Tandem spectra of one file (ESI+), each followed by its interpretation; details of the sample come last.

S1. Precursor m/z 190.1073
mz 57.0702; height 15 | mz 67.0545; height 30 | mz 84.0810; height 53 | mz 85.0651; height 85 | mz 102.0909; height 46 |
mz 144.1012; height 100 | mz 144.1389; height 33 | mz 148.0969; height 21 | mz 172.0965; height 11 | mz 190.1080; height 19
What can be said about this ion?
By mass alone: 172.0965 C8H14NO3+, 148.0969 C6H14NO3+, 102.0909 C5H12NO+, 85.0651 C5H9O+, 84.0810 C5H10N+, 67.0545 C5H7+, 57.0702 C4H9+. Often a marker: 84.0810 (lysine or pipecolate immonium); isomers are possible. Formula: undetermined. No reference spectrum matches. It comes off at 462 s.

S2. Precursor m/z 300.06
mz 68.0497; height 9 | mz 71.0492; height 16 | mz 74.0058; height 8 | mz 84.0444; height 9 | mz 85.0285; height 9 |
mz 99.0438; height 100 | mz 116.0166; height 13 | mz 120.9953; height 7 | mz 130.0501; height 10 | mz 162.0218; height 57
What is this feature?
By mass alone: 130.0501 C5H8NO3+, 99.0438 C5H7O2+, 85.0285 C4H5O2+, 84.0444 C4H6NO+, 71.0492 C4H7O+, 68.0497 C4H6N+. Formula: undetermined. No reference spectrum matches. It comes off at 463 s.

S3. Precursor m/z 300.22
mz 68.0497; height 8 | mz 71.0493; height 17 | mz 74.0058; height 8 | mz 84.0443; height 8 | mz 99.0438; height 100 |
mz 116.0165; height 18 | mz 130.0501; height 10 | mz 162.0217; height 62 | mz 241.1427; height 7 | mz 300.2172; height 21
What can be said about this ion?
By mass alone: 99.0438 C5H7O2+, 84.0443 C4H6NO+, 71.0493 C4H7O+, 68.0497 C4H6N+. Formula: undetermined. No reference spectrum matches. It comes off at 463 s.

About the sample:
Sample origin: Homo sapiens
Mass spectrometer: Q Exactive
Clinical group: resistant hypertension patients
Material: urine
Extract: chloroform/methanol/water (1:3:1)
Method: pHILIC, Q Exactive, positive mode MS/MS
Smoking: NonSmoker
Project: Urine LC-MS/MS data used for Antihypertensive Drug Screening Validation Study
